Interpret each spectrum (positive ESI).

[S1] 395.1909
strong (>30%): 99.0443 [C5H7O2+] 155.0705 [C8H11O3+]
medium (5-30%): 81.0338 [C5H5O+] 95.0492 [C6H7O+] 125.0599 [C7H9O2+] 127.0756 [C7H11O2+] 173.0810 [C8H13O4+]
weak (<5%): 75.0444 85.0286 87.0445 91.9143 97.0286 113.0597 141.0546 [C7H9O3+]
Result: Ion C17H31O10+, likely [M+H]+ of C17H30O10; structure open. Retention time: 5.8 min.
Chance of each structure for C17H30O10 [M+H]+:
COCC1OC(OC2C3COC(O3)C(OC)C2OC)C(OC)C(OC)C1O (in silico): 0.10
COCC1OC(OC2C3COC(O3)C(O)C2OC)C(OC)C(OC)C1OC (in silico): 0.03
COCC1OC(OC2C=C(OC)C(O)OC2CO)C(OC)C(OC)C1OC: 0.03
COCC1OC(OC2C3COC(O3)C(OC)C2OC)C(O)C(OC)C1OC (in silico): 0.03
other: 0.81

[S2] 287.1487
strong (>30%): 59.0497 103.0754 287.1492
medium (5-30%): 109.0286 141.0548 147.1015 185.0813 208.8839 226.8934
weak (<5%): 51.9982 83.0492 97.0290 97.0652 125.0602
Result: Formula candidates: C14H23O6+, score 0.69. The first would be C14H22O6 as [M+H]+. Assuming C14H23O6+: fragment formulas: 185.0813 C9H13O4+, 147.1015 C7H15O3+, 141.0548 C7H9O3+, 125.0602 C7H9O2+, 109.0286 C6H5O2+, 103.0754 C5H11O2+, 97.0652 C6H9O+, 97.0290 C5H5O2+, 83.0492 C5H7O+, 59.0497 C3H7O+. Retention time: 5.8 min.

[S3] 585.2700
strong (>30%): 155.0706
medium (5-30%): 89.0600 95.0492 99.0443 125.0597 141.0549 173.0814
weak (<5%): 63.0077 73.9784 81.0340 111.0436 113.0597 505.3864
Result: Formula candidates: C32H41O10+, score 0.83. Assuming C32H41O10+: fragments: 173.0814 C8H13O4+, 155.0706 C8H11O3+, 141.0549 C7H9O3+, 125.0597 C7H9O2+, 113.0597 C6H9O2+, 99.0443 C5H7O2+, 95.0492 C6H7O+, 89.0600 C4H9O2+, 81.0340 C5H5O+. Retention time: 5.8 min.

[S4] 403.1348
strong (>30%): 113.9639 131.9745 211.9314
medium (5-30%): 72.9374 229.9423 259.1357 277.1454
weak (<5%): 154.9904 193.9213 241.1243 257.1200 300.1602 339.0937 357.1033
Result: Probably not a sample metabolite as such: iron adduct ion, FeC16H31N2O4S+. Retention time: 5.7 min.

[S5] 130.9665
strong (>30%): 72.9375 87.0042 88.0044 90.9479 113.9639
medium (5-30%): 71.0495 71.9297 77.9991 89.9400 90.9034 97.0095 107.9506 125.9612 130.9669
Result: Reads as inorganic or metal-containing ion. Retention time: 5.7 min.

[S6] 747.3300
strong (>30%): 155.0705 [C8H11O3+]
medium (5-30%): 81.0339 [C5H5O+] 95.0495 [C6H7O+] 99.0442 [C5H7O2+] 109.0286 [C6H5O2+] 125.0601 [C7H9O2+] 127.0757 [C7H11O2+] 141.0550 [C7H9O3+] 173.0810 [C8H13O4+]
weak (<5%): 85.0285 [C4H5O2+] 111.0439 [C6H7O2+] 127.0395 [C6H7O3+] 253.9533 359.1455
Result: Ion formula probably C31H55O20+. Another ion of the same compound would help confirm this. Retention time: 5.8 min.

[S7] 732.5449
strong (>30%): 59.0498 [C3H7O+] 117.0909 [C6H13O2+] 155.0708 [C8H11O3+]
medium (5-30%): 141.0547 [C7H9O3+] 175.1328 [C9H19O3+]
weak (<5%): 327.2080
Result: Likely PPG (12), CC(O)COC(C)COC(C)COC(C)COC(C)COC(C)COC(C)COC(C)COC(C)COC(C)COC(C)COC(C)CO (C36H74O13, [M+NH4]+). Likely class: Organooxygen compounds. Retention time: 5.9 min.
Chance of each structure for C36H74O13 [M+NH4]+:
PPG (12), CC(O)COC(C)COC(C)COC(C)COC(C)COC(C)COC(C)COC(C)COC(C)COC(C)COC(C)COC(C)CO: 0.72
other: 0.28

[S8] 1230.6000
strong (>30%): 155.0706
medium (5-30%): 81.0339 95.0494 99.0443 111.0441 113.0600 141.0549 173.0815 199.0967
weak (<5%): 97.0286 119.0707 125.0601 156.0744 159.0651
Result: Fragments with one fitting formula: 155.0706 C8H11O3+, 141.0549 C7H9O3+, 113.0600 C6H9O2+, 111.0441 C6H7O2+, 99.0443 C5H7O2+, 95.0494 C6H7O+, 81.0339 C5H5O+. Retention time: 5.9 min.

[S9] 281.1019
strong (>30%): 81.0338 [C5H5O+] 109.0286 [C6H5O2+] 133.0650 [C9H9O+] 139.0390 [C7H7O3+] 141.0545 [C7H9O3+] 281.1029 [C14H17O6+ precursor]
medium (5-30%): 69.0703 [C5H9+] 81.0703 [C6H9+] 83.0857 [C6H11+] 91.0544 [C7H7+] 95.0492 [C6H7O+] 95.0856 [C7H11+] 109.1013 [C8H13+] 111.0444 [C6H7O2+]
Result: Ion formula probably C14H17O6+. Retention time: 5.8 min.

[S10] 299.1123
strong (>30%): 81.0338 [C5H5O+] 99.0441 [C5H7O2+] 109.0287 [C6H5O2+] 111.0440 [C6H7O2+] 141.0547 [C7H9O3+]
medium (5-30%): 69.0340 [C4H5O+] 71.0495 [C4H7O+] 85.0286 [C4H5O2+] 85.0650 [C5H9O+] 95.0494 [C6H7O+] 97.0289 [C5H5O2+] 113.0600 [C6H9O2+] 127.0392 [C6H7O3+] 299.1139 [C14H19O7+ precursor]
Result: Ion formula probably C14H19O7+. Retention time: 5.8 min.

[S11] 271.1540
strong (>30%): 73.0652 [C4H9O+] 139.0390 [C7H7O3+] 141.0548 [C7H9O3+] 271.1541 [C14H23O5+ precursor]
medium (5-30%): 81.0340 [C5H5O+] 84.9598 97.0289 [C5H5O2+] 109.0286 [C6H5O2+] 111.0440 [C6H7O2+] 125.0599 [C7H9O2+] 127.0394 [C6H7O3+] 174.9003 192.9109 199.0969 [C10H15O4+ loss of C4H8O]
Result: Ion formula probably C14H23O5+. The call may need more than this one scan. Retention time: 5.7 min.

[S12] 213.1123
strong (>30%): 73.0652 [C4H9O+] 139.0392 [C7H7O3+ loss of C4H10O] 141.0549 [C7H9O3+ loss of C4H8O] 213.1124 [C11H17O4+ precursor]
medium (5-30%): 59.0496 [C3H7O+] 81.0337 [C5H5O+] 97.0650 [C6H9O+] 109.0287 [C6H5O2+] 111.0443 [C6H7O2+] 124.0521 [C7H8O2+•] 125.0601 [C7H9O2+ loss of C4H8O2] 140.0477 149.9404
weak (<5%): 67.0546 [C5H7+]
Result: Ion C11H17O4+, likely [M+H]+ of C11H16O4; structure open. Retention time: 5.8 min.

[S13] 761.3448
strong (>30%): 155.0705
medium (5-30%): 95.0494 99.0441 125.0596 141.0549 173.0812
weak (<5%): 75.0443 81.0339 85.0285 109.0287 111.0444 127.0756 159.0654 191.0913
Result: Fragments with one fitting formula: 173.0812 C8H13O4+, 155.0705 C8H11O3+, 141.0549 C7H9O3+, 125.0596 C7H9O2+, 99.0441 C5H7O2+, 95.0494 C6H7O+. Retention time: 5.8 min.

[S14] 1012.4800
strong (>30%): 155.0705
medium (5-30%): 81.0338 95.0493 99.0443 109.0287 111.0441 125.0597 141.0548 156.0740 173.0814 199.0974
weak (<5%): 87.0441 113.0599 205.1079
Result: Fragments with one fitting formula: 173.0814 C8H13O4+, 155.0705 C8H11O3+, 141.0548 C7H9O3+, 125.0597 C7H9O2+, 111.0441 C6H7O2+, 109.0287 C6H5O2+, 99.0443 C5H7O2+, 95.0493 C6H7O+, 81.0338 C5H5O+. Retention time: 5.8 min.

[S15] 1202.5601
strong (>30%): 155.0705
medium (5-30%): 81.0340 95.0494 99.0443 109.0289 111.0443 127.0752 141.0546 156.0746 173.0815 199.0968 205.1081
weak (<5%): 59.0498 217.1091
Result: Fragments with one fitting formula: 173.0815 C8H13O4+, 155.0705 C8H11O3+, 141.0546 C7H9O3+, 127.0752 C7H11O2+, 111.0443 C6H7O2+, 109.0289 C6H5O2+, 99.0443 C5H7O2+, 95.0494 C6H7O+, 81.0340 C5H5O+. Retention time: 5.8 min.

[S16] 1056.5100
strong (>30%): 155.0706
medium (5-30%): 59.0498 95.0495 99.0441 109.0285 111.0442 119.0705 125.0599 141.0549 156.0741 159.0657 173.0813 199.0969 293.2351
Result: Fragments with one fitting formula: 173.0813 C8H13O4+, 159.0657 C7H11O4+, 155.0706 C8H11O3+, 141.0549 C7H9O3+, 125.0599 C7H9O2+, 119.0705 C5H11O3+, 111.0442 C6H7O2+, 109.0285 C6H5O2+, 99.0441 C5H7O2+, 95.0495 C6H7O+, 59.0498 C3H7O+. Retention time: 5.8 min.

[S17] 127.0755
strong (>30%): 95.0493 [C6H7O+ loss of CH4O] 127.0755 [C7H11O2+ precursor]
medium (5-30%): 67.0547 [C5H7+ loss of C2H4O2] 81.0338 [C5H5O+ loss of C2H6O] 97.0650 [C6H9O+ loss of CH2O]
weak (<5%): 53.0392 [C4H5+ loss of C3H6O2] 65.0390 [C5H5+ loss of C2H6O2] 69.0339 71.0495 [C4H7O+ loss of C3H4O] 82.0416 96.0526 97.0286 109.0286 112.0520
Result: Ion C7H11O2+, likely [M+H]+ of C7H10O2; structure open. Retention time: 5.8 min.

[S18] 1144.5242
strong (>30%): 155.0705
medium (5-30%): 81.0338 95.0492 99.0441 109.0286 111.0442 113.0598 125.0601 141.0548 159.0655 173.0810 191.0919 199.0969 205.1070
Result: Fragments with one fitting formula: 159.0655 C7H11O4+, 155.0705 C8H11O3+, 141.0548 C7H9O3+, 125.0601 C7H9O2+, 113.0598 C6H9O2+, 111.0442 C6H7O2+, 109.0286 C6H5O2+, 99.0441 C5H7O2+, 95.0492 C6H7O+, 81.0338 C5H5O+. Retention time: 5.7 min.

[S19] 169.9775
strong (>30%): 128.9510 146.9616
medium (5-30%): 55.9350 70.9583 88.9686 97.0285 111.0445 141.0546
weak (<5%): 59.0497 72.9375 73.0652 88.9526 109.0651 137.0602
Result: Probably not a sample metabolite as such: iron adduct ion, FeC4H6N2O2+. Retention time: 5.9 min.

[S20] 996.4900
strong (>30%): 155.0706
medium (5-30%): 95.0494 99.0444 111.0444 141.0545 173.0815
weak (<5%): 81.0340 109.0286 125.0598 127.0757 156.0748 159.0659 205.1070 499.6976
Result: Fragments with one fitting formula: 155.0706 C8H11O3+, 141.0545 C7H9O3+, 111.0444 C6H7O2+, 99.0444 C5H7O2+, 95.0494 C6H7O+. Retention time: 5.9 min.

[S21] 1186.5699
strong (>30%): 155.0705 [C8H11O3+]
medium (5-30%): 81.0338 [C5H5O+] 95.0494 [C6H7O+] 99.0443 [C5H7O2+] 111.0443 [C6H7O2+] 125.0600 [C7H9O2+] 141.0548 [C7H9O3+] 173.0813 [C8H13O4+] 205.1079 [C9H17O5+]
weak (<5%): 75.0444 109.0286 119.0710 127.0756 156.0735
Result: Ion formula probably C50H92NO30+. Another ion of the same compound would help confirm this. Retention time: 5.8 min.

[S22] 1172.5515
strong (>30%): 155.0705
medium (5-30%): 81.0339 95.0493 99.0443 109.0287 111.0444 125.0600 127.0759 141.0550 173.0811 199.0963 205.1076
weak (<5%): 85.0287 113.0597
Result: Fragments with one fitting formula: 155.0705 C8H11O3+, 141.0550 C7H9O3+, 127.0759 C7H11O2+, 125.0600 C7H9O2+, 111.0444 C6H7O2+, 109.0287 C6H5O2+, 99.0443 C5H7O2+, 95.0493 C6H7O+, 81.0339 C5H5O+. Retention time: 5.9 min.

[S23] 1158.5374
strong (>30%): 155.0706 [C8H11O3+]
medium (5-30%): 81.0338 [C5H5O+] 85.0287 [C4H5O2+] 95.0495 [C6H7O+] 99.0443 [C5H7O2+] 109.0287 [C6H5O2+] 111.0445 [C6H7O2+] 113.0598 [C6H9O2+] 119.0708 [C5H11O3+] 125.0600 [C7H9O2+] 141.0549 [C7H9O3+] 159.0659 [C7H11O4+] 173.0817 [C8H13O4+]
weak (<5%): 205.1074 [C9H17O5+]
Result: Ion formula probably C48H88NO30+. Retention time: 5.7 min.
Chance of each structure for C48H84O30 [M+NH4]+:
COCC1OC2OC3C(COC)OC(OC4C(COC)OC(OC5C(COC)OC(OC6C(COC)OC(OC7C(COC)OC(OC1C(O)C2OC)C(OC)C7O)C(OC)C6O)C(OC)C5O)C(OC)C4O)C(OC)C3O: 0.30
COC1C2OC(CO)C(OC3OC(CO)C(OC4OC(CO)C(OC5OC(CO)C(OC6OC(CO)C(OC7OC(CO)C(O2)C(OC)C7OC)C(OC)C6OC)C(OC)C5OC)C(OC)C4OC)C(OC)C3OC)C1OC: 0.08
other: 0.62

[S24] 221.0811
strong (>30%): 59.0498 [C3H7O+] 85.0287 [C4H5O2+] 97.0286 [C5H5O2+] 99.0443 [C5H7O2+] 105.0701 [C8H9+] 133.0649 [C9H9O+ loss of C3H4O3] 138.9594 156.9700 161.0599 [C10H9O2+ loss of C2H4O2] 189.0545 [C11H9O3+ loss of CH4O] 221.0815 [C12H13O4+ precursor]
medium (5-30%): 87.0443 [C4H7O2+] 91.0546 [C7H7+] 147.0444 [C9H7O2+ loss of C3H6O2]
Result: The ion is C12H13O4+. Retention time: 5.7 min.

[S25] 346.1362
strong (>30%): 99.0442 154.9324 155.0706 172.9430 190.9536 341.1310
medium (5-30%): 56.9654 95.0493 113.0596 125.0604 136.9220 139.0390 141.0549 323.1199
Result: Fragments with one fitting formula: 155.0706 C8H11O3+, 141.0549 C7H9O3+, 139.0390 C7H7O3+, 125.0604 C7H9O2+, 113.0596 C6H9O2+, 99.0442 C5H7O2+, 95.0493 C6H7O+. Retention time: 5.8 min.

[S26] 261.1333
strong (>30%): 59.0497 [C3H7O+] 141.0548 [C7H9O3+]
medium (5-30%): 81.0337 [C5H5O+] 85.0288 [C4H5O2+] 99.0444 [C5H7O2+] 103.0755 [C5H11O2+] 109.0286 [C6H5O2+] 111.0444 [C6H7O2+] 113.0601 [C6H9O2+] 127.0391 [C6H7O3+] 185.0808 [C9H13O4+ loss of C3H8O2] 261.1335 [C12H21O6+ precursor]
weak (<5%): 125.0604 [C7H9O2+] 155.0708 [C8H11O3+]
Result: Ion formula probably C12H21O6+. Retention time: 5.7 min.

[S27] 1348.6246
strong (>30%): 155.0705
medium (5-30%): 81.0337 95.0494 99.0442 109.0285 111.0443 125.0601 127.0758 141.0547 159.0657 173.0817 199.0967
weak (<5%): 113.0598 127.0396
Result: Fragments with one fitting formula: 159.0657 C7H11O4+, 155.0705 C8H11O3+, 141.0547 C7H9O3+, 127.0758 C7H11O2+, 125.0601 C7H9O2+, 111.0443 C6H7O2+, 109.0285 C6H5O2+, 99.0442 C5H7O2+, 95.0494 C6H7O+, 81.0337 C5H5O+. Retention time: 5.9 min.

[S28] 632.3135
strong (>30%): 59.0496 [C3H7O+] 155.0705 [C8H11O3+]
medium (5-30%): 81.0339 [C5H5O+] 87.0440 [C4H7O2+] 89.0602 [C4H9O2+] 95.0492 [C6H7O+] 99.0443 [C5H7O2+] 109.0286 [C6H5O2+] 119.0705 [C5H11O3+] 127.0755 [C7H11O2+] 141.0549 [C7H9O3+] 173.0813 [C8H13O4+] 185.0806 [C9H13O4+] 199.0975 [C10H15O4+]
Result: Ion formula probably C26H50NO16+. Retention time: 5.7 min.

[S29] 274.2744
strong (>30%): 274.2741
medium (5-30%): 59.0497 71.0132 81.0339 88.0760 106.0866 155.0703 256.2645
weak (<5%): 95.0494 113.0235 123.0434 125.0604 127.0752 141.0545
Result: The ion is C16H36NO2+. Retention time: 5.7 min.

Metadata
Source: Homo sapiens
Mass spectrometer: Q Exactive
Preparation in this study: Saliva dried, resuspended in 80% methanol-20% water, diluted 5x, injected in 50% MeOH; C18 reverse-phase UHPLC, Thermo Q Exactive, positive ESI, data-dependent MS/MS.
Time: 12:00 h
Material: saliva
Extract: 80% methanol
Dataset: SEED - Saliva Dataset
